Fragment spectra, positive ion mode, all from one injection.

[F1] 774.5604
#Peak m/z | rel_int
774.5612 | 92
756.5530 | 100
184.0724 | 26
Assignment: Probably PC 34:2;O, C42H80NO9P, as [M+H]+. Eluted at 4.3 min.
Assigned peaks: 184.0724 = C5H15NO4P+; 756.5530 = C42H79NO8P+; 774.5612 = C42H81NO9P+ precursor

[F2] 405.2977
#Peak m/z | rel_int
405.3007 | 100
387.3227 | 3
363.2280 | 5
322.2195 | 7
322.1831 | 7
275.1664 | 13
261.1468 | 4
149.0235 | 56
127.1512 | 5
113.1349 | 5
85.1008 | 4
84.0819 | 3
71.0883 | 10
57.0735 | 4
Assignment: Ion C25H41O4+, likely [M+H]+ of C25H40O4; structure open. This scan alone may not settle the call. Eluted at 4.3 min.
Structure candidates for C25H40O4 [M+H]+, most likely first: 0.05 CC(C)CCCCCCOC(=O)c1ccccc1C(=O)OCCCCCC(C)C; 0.04 2-O-(6-methylheptyl) 1-O-nonyl benzene-1,2-dicarboxylate, CCCCCCCCCOC(=O)c1ccccc1C(=O)OCCCCCC(C)C; 0.03 1-O-nonyl 2-O-octan-4-yl benzene-1,2-dicarboxylate, CCCCCCCCCOC(=O)c1ccccc1C(=O)OC(CCC)CCCC; 0.03 2-O-nonan-2-yl 1-O-octyl benzene-1,2-dicarboxylate, CCCCCCCCOC(=O)c1ccccc1C(=O)OC(C)CCCCCCC; 0.03 1-O-decyl 2-O-heptan-3-yl benzene-1,2-dicarboxylate, CCCCCCCCCCOC(=O)c1ccccc1C(=O)OC(CC)CCCC; 0.82 not listed
Assigned peaks: 85.1008 = C6H13+; 149.0235 = C8H5O3+; 275.1664 = C17H23O3+; 405.3007 = C25H41O4+ precursor

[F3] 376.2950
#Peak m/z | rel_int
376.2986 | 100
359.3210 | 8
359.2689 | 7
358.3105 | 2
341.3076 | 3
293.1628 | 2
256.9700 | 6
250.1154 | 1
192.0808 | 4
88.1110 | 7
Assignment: Ion formula probably C22H38N3O2+. Eluted at 4.5 min.

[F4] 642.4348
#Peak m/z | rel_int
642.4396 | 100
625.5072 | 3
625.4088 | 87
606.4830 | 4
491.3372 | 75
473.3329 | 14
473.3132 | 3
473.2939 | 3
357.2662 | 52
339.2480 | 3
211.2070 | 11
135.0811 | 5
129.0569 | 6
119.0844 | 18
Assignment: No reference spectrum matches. Formula: undetermined. Neutral losses: NH3 to 625.4088. Eluted at 4.3 min.

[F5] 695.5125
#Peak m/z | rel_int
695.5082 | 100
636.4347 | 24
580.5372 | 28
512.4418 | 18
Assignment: The ion is C37H73N2NaO6P+. Eluted at 4.5 min.
Assigned peaks: 636.4347 = C34H64NNaO6P+; 695.5082 = C37H73N2NaO6P+ precursor

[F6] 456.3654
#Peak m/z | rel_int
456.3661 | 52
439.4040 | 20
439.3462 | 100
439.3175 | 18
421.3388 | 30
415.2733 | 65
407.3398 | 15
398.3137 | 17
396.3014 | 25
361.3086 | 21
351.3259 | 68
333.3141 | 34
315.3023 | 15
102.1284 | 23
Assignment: Ion formula probably C26H50NO5+. This scan alone may not settle the call. Eluted at 4.0 min.
Assigned peaks: 333.3141 = C23H41O+; 351.3259 = C23H43O2+; 361.3086 = C24H41O2+; 407.3398 = C25H45NO3+•; 439.3462 = C26H47O5+; 456.3661 = C26H50NO5+ precursor

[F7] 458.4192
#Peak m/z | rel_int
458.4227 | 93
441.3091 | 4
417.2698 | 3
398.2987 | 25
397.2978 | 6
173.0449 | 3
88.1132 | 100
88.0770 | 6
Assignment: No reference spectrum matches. Formula candidates: C27H56NO4+ (50% of fragment height). Fragments with one fitting formula: 88.1132 C5H14N+, 88.0770 C4H10NO+. Eluted at 4.2 min.

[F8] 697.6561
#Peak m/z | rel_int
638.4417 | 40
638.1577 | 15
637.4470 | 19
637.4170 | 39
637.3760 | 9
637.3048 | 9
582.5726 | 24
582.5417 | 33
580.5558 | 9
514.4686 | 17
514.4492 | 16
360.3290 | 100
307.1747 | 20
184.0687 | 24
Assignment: The ion is C44H86N2NaO2+. This scan alone may not settle the call. Eluted at 4.5 min.

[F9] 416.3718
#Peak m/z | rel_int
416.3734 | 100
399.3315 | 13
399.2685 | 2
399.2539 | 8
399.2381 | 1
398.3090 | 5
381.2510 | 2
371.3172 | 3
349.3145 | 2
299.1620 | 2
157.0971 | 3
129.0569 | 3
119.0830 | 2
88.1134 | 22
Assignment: The ion is C24H50NO4+. This scan alone may not settle the call. Eluted at 4.2 min.

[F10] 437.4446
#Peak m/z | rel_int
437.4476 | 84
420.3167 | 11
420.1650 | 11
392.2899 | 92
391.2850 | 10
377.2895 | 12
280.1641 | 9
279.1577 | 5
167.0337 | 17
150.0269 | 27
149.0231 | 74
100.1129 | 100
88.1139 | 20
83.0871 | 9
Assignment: Ion formula probably C28H57N2O+. This scan alone may not settle the call. Eluted at 4.5 min.

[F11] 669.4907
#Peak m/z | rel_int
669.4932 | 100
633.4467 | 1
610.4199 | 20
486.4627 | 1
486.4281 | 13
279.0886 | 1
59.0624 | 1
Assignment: Ion C35H71N2NaO6P+, likely [M+Na]+ of C35H71N2O6P; structure open. Eluted at 4.3 min.
Assigned peaks: 486.4281 = C30H57NNaO2+; 610.4199 = C32H62NNaO6P+; 669.4932 = C35H71N2NaO6P+ precursor

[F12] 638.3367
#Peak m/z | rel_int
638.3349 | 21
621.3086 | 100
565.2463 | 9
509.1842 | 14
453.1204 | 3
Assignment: Ion formula probably C33H54NO7P2+. Eluted at 4.6 min.
Structure candidates for C33H50O7P2 [M+NH4]+, most likely first: 0.39 CC(C)(C)c1ccc(OP2OCC3(CO2)COP(=O)(Oc2ccc(C(C)(C)C)cc2C(C)(C)C)OC3)c(C(C)(C)C)c1; 0.61 not listed
Assigned peaks: 509.1842 = C25H35O7P2+; 565.2463 = C29H43O7P2+; 621.3086 = C33H51O7P2+; 638.3349 = C33H54NO7P2+ precursor

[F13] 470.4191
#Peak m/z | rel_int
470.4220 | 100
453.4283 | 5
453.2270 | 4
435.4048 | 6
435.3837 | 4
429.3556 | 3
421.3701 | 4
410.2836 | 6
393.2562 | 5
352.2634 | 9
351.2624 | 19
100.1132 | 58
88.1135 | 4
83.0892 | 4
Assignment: Ion formula probably C28H56NO4+. This scan alone may not settle the call. Eluted at 4.2 min.
Assigned peaks: 100.1132 = C6H14N+; 421.3701 = C27H49O3+; 435.3837 = C28H51O3+; 470.4220 = C28H56NO4+ precursor

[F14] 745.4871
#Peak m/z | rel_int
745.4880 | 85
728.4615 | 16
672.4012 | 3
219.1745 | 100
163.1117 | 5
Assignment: Tentatively CC(C)(C)c1cc(Cn2c(=O)n(Cc3cc(C(C)(C)C)c(O)c(C(C)(C)C)c3)c(=O)n(Cc3cc(C(C)(C)C)c(O)c(C(C)(C)C)c3)c2=O)ccc1O (C44H61N3O6, [M+NH4]+). Eluted at 4.2 min.
Structure candidates for C44H61N3O6 [M+NH4]+, most likely first: 0.67 CC(C)(C)c1cc(Cn2c(=O)n(Cc3cc(C(C)(C)C)c(O)c(C(C)(C)C)c3)c(=O)n(Cc3cc(C(C)(C)C)c(O)c(C(C)(C)C)c3)c2=O)ccc1O; 0.33 not listed
Assigned peaks: 163.1117 = C11H15O+; 219.1745 = C15H23O+; 728.4615 = C44H62N3O6+; 745.4880 = C44H65N4O6+ precursor

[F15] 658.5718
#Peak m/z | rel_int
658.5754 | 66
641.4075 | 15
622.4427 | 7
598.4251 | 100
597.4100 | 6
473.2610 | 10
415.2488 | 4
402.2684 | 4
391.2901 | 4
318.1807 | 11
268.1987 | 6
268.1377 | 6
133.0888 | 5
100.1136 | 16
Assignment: Ion formula probably C42H76NO4+. This scan alone may not settle the call. Eluted at 4.0 min.

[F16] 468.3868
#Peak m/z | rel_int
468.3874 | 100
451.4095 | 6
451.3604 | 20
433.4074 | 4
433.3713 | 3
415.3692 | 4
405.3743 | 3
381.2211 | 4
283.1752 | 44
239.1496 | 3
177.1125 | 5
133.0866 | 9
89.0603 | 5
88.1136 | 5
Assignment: Tentatively Hexaethylene glycol monododecyl ether, CCCCCCCCCCCCOCCOCCOCCOCCOCCOCCO or a related isomer (C24H50O7, [M+NH4]+). This scan alone may not settle the call. Eluted at 3.8 min.
Structure candidates for C24H50O7 [M+NH4]+, most likely first: 0.52 Hexaethylene glycol monododecyl ether, CCCCCCCCCCCCOCCOCCOCCOCCOCCOCCO; 0.48 not listed
Assigned peaks: 239.1496 = C10H23O6+; 283.1752 = C12H27O7+; 468.3874 = C24H54NO7+ precursor

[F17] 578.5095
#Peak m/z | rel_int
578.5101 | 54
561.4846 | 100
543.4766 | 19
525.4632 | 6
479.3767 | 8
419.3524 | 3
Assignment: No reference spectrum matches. Formula candidates: C31H68N3O6+ (74% of fragment height). Neutral losses: NH3 to 561.4846, H2O + NH3 to 543.4766. Eluted at 4.1 min.

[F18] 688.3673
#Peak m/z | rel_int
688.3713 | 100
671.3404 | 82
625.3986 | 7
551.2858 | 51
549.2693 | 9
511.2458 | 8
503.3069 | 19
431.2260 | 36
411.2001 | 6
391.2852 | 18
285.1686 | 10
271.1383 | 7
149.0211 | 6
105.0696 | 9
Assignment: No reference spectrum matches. Formula: undetermined. Neutral losses: NH3 to 671.3404. Fragments with one fitting formula: 105.0696 C8H9+. Eluted at 3.6 min.

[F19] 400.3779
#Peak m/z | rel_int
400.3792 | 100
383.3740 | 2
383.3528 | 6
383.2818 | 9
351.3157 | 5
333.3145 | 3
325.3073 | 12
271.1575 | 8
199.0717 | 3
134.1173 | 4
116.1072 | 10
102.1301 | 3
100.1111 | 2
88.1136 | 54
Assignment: Ion C24H50NO3+, likely [M+H]+ of C24H49NO3; structure open. Eluted at 4.3 min.

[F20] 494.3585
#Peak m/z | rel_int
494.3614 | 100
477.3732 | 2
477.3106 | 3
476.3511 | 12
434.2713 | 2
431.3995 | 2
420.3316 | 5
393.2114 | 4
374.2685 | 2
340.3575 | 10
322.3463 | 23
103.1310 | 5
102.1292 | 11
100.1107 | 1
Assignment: Probably LPE O-20:1, C25H52NO6P, as [M+H]+. Eluted at 3.8 min.
Assigned peaks: 102.1292 = C6H16N+; 322.3463 = C22H44N+; 340.3575 = C22H46NO+; 476.3511 = C25H51NO5P+; 494.3614 = C25H53NO6P+ precursor

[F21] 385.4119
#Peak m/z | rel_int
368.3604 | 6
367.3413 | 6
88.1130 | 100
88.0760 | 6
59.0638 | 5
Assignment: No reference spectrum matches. Formula: undetermined. Fragments with one fitting formula: 88.1130 C5H14N+, 88.0760 C4H10NO+. Eluted at 3.6 min.

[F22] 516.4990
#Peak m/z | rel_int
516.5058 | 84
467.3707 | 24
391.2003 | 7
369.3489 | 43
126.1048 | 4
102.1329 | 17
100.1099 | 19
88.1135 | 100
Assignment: Ion formula probably C31H66NO4+. This scan alone may not settle the call. Eluted at 4.6 min.

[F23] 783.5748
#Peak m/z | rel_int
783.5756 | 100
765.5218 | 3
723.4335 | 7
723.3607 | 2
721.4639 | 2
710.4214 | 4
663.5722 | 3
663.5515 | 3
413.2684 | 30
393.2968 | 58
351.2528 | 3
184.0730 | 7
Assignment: Ion C46H80NaO8+, likely [M+Na]+ of C46H80O8; structure open. Eluted at 4.2 min.
Assigned peaks: 184.0730 = C9H12O4+•; 393.2968 = C22H42NaO4+; 663.5515 = C39H76NaO6+; 783.5756 = C46H80NaO8+ precursor

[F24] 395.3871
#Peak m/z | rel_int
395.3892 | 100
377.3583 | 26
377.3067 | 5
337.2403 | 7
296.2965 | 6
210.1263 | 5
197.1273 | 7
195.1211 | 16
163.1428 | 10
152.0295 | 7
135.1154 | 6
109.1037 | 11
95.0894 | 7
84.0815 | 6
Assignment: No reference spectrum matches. Formula: undetermined. Fragments with one fitting formula: 84.0815 C5H10N+. Often a marker: 84.0815 (lysine or pipecolate immonium); isomers are possible. Eluted at 3.7 min.

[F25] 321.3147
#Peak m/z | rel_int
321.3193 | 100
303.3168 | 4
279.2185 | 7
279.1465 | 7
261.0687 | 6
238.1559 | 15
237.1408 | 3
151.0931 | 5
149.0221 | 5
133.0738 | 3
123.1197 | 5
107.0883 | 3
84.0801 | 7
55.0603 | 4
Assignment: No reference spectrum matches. Formula: undetermined. Fragments with one fitting formula: 84.0801 C5H10N+. Often a marker: 84.0801 (lysine or pipecolate immonium); isomers are possible. Eluted at 4.5 min.

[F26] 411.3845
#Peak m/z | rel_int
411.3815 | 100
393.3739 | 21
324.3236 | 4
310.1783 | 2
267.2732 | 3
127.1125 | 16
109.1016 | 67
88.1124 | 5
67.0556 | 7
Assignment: Ion formula probably C26H51O3+. This scan alone may not settle the call. Eluted at 4.5 min.
Assigned peaks: 109.1016 = C8H13+; 127.1125 = C8H15O+; 393.3739 = C26H49O2+; 411.3815 = C26H51O3+ precursor

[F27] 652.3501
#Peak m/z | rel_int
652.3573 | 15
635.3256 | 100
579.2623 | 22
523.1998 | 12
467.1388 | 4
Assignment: Ion formula probably C34H56NO7P2+. Eluted at 3.7 min.
Assigned peaks: 467.1388 = C22H29O7P2+; 523.1998 = C26H37O7P2+; 579.2623 = C30H45O7P2+; 635.3256 = C34H53O7P2+; 652.3573 = C34H56NO7P2+ precursor

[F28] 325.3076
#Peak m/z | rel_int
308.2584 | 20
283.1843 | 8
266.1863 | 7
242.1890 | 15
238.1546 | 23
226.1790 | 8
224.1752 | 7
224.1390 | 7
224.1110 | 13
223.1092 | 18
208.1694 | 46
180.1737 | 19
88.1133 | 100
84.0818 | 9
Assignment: Ion formula probably C21H41O2+. This scan alone may not settle the call. Eluted at 4.1 min.

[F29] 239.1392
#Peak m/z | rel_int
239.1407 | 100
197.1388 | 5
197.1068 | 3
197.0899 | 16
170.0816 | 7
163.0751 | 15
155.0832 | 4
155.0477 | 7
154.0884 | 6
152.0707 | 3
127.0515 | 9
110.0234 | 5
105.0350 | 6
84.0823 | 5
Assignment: Ion formula probably C12H19N2O3+. This spectrum alone may not be enough to confirm it. Eluted at 3.7 min.

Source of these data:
Sample origin: Homo sapiens
Run details: treatment: rest; method: reversed-phase LC-MS, positive mode, QTOF; clinical group: scleroderma, high risk, borderline pulmonary pressures; material: plasma
Project: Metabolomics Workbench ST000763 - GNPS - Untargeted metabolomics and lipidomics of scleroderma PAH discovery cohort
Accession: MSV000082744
